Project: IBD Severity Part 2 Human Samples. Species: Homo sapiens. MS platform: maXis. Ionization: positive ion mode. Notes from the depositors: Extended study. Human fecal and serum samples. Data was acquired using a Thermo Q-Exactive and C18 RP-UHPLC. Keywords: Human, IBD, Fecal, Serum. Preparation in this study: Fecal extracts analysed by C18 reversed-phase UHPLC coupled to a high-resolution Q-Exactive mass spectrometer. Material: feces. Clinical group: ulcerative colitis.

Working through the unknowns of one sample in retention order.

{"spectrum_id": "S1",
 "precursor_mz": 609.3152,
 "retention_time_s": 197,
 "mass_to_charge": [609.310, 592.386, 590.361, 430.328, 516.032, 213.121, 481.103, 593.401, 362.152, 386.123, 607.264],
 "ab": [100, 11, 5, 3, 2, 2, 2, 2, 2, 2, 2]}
The ion is C26H50NaO14+. Another ion of the same compound would help confirm this.

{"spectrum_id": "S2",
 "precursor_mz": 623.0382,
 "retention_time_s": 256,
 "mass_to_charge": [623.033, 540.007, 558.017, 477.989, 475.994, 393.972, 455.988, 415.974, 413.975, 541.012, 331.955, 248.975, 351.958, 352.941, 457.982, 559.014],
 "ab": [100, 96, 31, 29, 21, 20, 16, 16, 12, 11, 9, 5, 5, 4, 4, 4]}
Reads as inorganic or metal-containing ion. A better scan would help confirm this.

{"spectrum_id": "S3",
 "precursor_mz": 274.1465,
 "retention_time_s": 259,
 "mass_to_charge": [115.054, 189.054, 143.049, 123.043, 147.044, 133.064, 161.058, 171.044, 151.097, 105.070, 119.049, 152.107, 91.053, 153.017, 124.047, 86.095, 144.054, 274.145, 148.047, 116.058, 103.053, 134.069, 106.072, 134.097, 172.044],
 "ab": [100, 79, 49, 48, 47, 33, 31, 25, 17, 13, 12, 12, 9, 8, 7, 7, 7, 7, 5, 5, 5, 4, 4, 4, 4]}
[M+H]+ of C16H19NO3; best candidate, uncertain: O=C(C=CC=Cc1ccc(O)c(O)c1)N1CCCCC1.
Ranked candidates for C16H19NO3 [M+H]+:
O=C(C=CC=Cc1ccc(O)c(O)c1)N1CCCCC1 (64%)
O=C(C=CC=Cc1cccc(O)c1O)N1CCCCC1 (in silico) (3%)
other (33%)

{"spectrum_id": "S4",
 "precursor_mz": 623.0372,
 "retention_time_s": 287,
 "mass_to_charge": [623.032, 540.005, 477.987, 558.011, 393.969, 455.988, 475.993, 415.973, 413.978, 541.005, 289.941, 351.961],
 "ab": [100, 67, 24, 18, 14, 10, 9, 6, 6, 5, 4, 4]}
Reads as inorganic or metal-containing ion. A better scan would help confirm this.

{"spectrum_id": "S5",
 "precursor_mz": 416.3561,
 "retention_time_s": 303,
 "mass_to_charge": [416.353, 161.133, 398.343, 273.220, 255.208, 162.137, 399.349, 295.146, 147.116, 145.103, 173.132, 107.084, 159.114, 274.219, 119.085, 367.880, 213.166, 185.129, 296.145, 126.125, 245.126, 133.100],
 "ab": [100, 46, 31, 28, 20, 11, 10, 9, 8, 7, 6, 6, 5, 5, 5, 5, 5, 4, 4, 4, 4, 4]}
Low-mass fragments fit 173.132 C13H17+, 147.116 C11H15+, 133.100 C10H13+, 119.085 C9H11+.

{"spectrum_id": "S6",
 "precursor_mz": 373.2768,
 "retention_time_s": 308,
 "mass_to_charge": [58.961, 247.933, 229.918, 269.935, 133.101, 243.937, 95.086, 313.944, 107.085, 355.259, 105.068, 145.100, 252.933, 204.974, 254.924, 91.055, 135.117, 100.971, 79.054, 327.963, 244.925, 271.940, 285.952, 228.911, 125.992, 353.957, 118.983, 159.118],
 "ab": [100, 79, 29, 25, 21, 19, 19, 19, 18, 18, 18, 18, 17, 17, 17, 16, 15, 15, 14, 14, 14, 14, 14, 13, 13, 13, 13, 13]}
Peaks explained: 133.101 C10H13+, 95.086 C7H11+. The ion is C24H37O3+. Much of the strong signal is not assigned to this ion.

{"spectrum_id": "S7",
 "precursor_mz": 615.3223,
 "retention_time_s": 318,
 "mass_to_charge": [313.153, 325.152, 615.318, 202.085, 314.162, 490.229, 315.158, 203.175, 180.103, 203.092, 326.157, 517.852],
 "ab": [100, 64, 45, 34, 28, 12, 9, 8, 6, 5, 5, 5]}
Likely Urobilinogen, CCC1=C(C)C(Cc2[nH]c(Cc3[nH]c(CC4NC(=O)C(C)=C4CC)c(C)c3CCC(=O)O)c(CCC(=O)O)c2C)NC1=O (C33H44N4O6, [M+Na]+). Likely class: Tetrapyrroles and derivatives.
Ranked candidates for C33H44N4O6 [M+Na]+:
Urobilinogen, CCC1=C(C)C(Cc2[nH]c(Cc3[nH]c(CC4NC(=O)C(C)=C4CC)c(C)c3CCC(=O)O)c(CCC(=O)O)c2C)NC1=O (71%)
CCC1=C(C)C(Cc2[nH]c(Cc3[nH]c(CC4NC(=O)C(CC)=C4C)c(C)c3CCC(=O)O)c(CCC(=O)O)c2C)NC1=O (8%)
other (21%)

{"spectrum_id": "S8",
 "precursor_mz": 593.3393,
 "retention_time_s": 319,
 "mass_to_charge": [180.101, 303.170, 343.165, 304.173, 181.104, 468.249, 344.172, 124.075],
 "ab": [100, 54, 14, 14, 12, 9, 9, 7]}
[M+H]+ of C33H44N4O6; best candidate, uncertain: Urobilinogen, CCC1=C(C)C(Cc2[nH]c(Cc3[nH]c(CC4NC(=O)C(C)=C4CC)c(C)c3CCC(=O)O)c(CCC(=O)O)c2C)NC1=O. Likely class: Tetrapyrroles and derivatives.
Ranked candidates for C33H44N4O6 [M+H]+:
Urobilinogen, CCC1=C(C)C(Cc2[nH]c(Cc3[nH]c(CC4NC(=O)C(C)=C4CC)c(C)c3CCC(=O)O)c(CCC(=O)O)c2C)NC1=O (69%)
CCC1=C(C)C(Cc2[nH]c(Cc3[nH]c(CC4NC(=O)C(CC)=C4C)c(C)c3CCC(=O)O)c(CCC(=O)O)c2C)NC1=O (6%)
other (25%)

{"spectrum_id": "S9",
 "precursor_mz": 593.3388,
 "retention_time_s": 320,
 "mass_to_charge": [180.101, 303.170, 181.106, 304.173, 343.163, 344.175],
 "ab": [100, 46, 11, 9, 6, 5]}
[M+H]+ of C33H44N4O6; best candidate, uncertain: Urobilinogen, CCC1=C(C)C(Cc2[nH]c(Cc3[nH]c(CC4NC(=O)C(C)=C4CC)c(C)c3CCC(=O)O)c(CCC(=O)O)c2C)NC1=O. Likely class: Tetrapyrroles and derivatives.
Ranked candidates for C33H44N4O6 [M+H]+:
Urobilinogen, CCC1=C(C)C(Cc2[nH]c(Cc3[nH]c(CC4NC(=O)C(C)=C4CC)c(C)c3CCC(=O)O)c(CCC(=O)O)c2C)NC1=O (65%)
CCC1=C(C)C(Cc2[nH]c(Cc3[nH]c(CC4NC(=O)C(CC)=C4C)c(C)c3CCC(=O)O)c(CCC(=O)O)c2C)NC1=O (6%)
other (29%)

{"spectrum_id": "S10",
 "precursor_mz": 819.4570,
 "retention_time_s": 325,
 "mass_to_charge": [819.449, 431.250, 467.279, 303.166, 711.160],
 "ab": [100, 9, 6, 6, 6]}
The ion is C42H68NaO14+. A better scan would help confirm this.

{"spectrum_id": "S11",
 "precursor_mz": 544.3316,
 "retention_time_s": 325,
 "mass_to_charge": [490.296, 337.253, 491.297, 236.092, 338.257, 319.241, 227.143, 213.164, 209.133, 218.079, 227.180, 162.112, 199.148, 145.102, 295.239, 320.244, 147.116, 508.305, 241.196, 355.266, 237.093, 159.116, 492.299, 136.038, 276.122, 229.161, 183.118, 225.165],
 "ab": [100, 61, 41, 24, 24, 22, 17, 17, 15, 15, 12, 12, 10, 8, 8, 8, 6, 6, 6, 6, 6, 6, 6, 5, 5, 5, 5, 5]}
Low-mass fragments fit 162.112 C7H16NO3+, 159.116 C12H15+, 147.116 C11H15+.

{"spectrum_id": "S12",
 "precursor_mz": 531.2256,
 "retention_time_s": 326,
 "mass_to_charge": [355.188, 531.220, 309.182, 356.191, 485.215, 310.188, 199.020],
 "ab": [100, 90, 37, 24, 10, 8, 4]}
Precursor loses CH2O2 to 485.215, C6H8O6 to 355.188. Ion C26H36NaO10+, likely [M+Na]+ of C26H36O10; structure open.

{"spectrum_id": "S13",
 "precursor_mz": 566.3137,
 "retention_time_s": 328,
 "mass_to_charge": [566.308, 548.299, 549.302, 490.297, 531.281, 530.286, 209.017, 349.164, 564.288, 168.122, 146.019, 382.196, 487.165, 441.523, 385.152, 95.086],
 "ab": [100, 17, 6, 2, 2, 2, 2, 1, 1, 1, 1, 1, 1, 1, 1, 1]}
Precursor loses 2 H2O to 530.286. Tentative composition C31H45NNaO7+. A better scan would help confirm this.

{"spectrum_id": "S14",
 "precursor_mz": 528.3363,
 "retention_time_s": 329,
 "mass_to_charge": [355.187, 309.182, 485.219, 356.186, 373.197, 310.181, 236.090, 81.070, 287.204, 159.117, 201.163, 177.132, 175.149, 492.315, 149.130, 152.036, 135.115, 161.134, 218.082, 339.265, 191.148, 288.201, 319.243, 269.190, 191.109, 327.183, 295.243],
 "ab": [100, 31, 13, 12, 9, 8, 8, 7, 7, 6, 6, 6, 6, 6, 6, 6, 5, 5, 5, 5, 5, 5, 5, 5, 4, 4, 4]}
Tentative composition C31H46NO6+.
Ranked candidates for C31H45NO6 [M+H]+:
CC(CCC(=O)Nc1ccc(O)c(C(=O)O)c1)C1CCC2C3C(O)CC4CC(O)CCC4(C)C3CCC12C (15%)
CC(CCC(=O)O)C1CCC2C3C(O)CC4CC(OC(=O)c5cccc(N)c5O)CCC4(C)C3CCC12C (7%)
CC(CCC(=O)O)C1CCC2C3C(O)CC4CC(OCc5ccccc5[N+](=O)[O-])CCC4(C)C3CCC12C (4%)
other (74%)

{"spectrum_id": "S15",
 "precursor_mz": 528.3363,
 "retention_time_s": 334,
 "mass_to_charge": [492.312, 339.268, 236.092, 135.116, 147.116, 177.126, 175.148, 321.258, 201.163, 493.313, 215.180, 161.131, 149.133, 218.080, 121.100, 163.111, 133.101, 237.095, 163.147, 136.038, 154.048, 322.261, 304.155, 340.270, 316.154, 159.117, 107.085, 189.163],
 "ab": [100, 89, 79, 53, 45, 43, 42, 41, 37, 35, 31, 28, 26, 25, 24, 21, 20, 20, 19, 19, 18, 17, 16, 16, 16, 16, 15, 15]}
Fragment formulas: 339.268 C24H35O+, 236.092 C12H14NO4+, 147.116 C11H15+, 135.116 C10H15+. The ion is C31H46NO6+. Likely class: Steroids and steroid derivatives.
